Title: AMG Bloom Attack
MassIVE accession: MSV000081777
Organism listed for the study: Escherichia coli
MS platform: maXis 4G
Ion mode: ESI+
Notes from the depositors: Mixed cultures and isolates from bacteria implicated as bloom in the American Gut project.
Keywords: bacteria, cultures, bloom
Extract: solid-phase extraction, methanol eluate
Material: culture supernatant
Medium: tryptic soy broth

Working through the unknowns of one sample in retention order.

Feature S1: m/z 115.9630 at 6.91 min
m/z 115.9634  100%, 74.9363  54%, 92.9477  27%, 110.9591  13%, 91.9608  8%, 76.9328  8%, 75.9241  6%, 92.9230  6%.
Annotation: Reads as inorganic or metal-containing ion.

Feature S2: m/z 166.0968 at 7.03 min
m/z 166.0987  100% C8H12N3O+ (precursor), 124.0863  98% C6H10N3+ (C2H2O lost), 84.0455  13% C4H6NO+ (C4H6N2 lost), 120.0761  12%, 125.0750  10%, 116.9757  10%, 148.0880  7% C8H10N3+ (H2O lost), 149.0876  7%, 108.0627  7%, 123.0902  6% C7H11N2+ (HNCO lost), 124.0613  6%, 139.0863  5% C7H11N2O+ (HCN lost), 152.0921  5%, 121.0850  4%, 97.0517  3%, 153.0720  3%.
Annotation: Ion C8H12N3O+, likely [M+H]+ of C8H11N3O; structure open.
Candidates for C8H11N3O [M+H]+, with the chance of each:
  CC(=O)Nc1ccc(C)c(N)n1 (in silico) 0.08
  CC(=O)Nc1cc(C)cc(N)n1 (in silico) 0.04
  CC(=O)Nc1nc(N)ccc1C (in silico) 0.03
  something else 0.85

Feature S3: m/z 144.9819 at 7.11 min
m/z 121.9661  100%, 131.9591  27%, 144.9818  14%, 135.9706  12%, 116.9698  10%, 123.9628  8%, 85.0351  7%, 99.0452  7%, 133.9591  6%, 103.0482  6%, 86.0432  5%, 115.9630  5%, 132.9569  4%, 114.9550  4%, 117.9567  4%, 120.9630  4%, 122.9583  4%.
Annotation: Reads as inorganic or metal-containing ion.

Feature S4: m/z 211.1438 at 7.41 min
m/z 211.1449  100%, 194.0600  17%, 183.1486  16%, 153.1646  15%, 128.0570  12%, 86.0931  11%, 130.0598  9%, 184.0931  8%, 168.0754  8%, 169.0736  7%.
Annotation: Ion formula probably C11H19N2O2+.

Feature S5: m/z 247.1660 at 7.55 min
m/z 124.0866  100% C6H10N3+, 125.0912  12%, 165.1121  10% C8H13N4+ (C4H6N2 lost), 166.1140  6%, 187.0896  6%, 121.0808  5%, 189.1272  5%, 199.9875  5%, 148.0843  4%, 80.9467  4%, 223.0066  3%.
Annotation: Ion formula probably C12H19N6+. This scan alone may not settle the call.

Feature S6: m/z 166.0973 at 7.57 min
m/z 124.0867  100% C6H10N3+ (C2H2O lost), 166.0974  72% C8H12N3O+ (precursor), 125.0728  14%, 96.0842  11%, 123.0860  10%, 148.0882  9% C8H10N3+ (H2O lost), 107.0493  9% C7H7O+ (CH5N3 lost), 122.0838  8%, 109.0388  7% C5H5N2O+ (C3H7N lost), 83.0589  7% C4H7N2+ (C4H5NO lost), 108.0544  7% C5H6N3+ (C3H6O lost), 81.0362  6%, 125.0920  6%, 120.0878  6%, 82.0273  6% C4H4NO+ (C4H8N2 lost), 139.0976  5%, 125.0504  5%, 133.9745  5%.
Annotation: Ion C8H12N3O+, likely [M+H]+ of C8H11N3O; structure open.
Candidates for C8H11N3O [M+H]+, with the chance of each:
  CC(=O)Nc1nc(N)ccc1C (in silico) 0.04
  CC(=O)Nc1ccc(C)c(N)n1 (in silico) 0.04
  2-[1-(2-methyl-1,3-oxazol-5-yl)ethylideneamino]ethenamine, CC(=NC=CN)c1cnc(C)o1 0.04
  CC(=O)Nc1cc(C)cc(N)n1 (in silico) 0.03
  something else 0.85

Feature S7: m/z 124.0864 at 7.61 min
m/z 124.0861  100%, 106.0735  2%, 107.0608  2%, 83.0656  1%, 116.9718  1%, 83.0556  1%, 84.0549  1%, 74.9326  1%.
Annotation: Ion C6H10N3+, likely [M+H]+ of C6H9N3; structure open.

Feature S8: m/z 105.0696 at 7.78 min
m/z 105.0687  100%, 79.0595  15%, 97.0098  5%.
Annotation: Ion formula probably C8H9+. This scan alone may not settle the call.
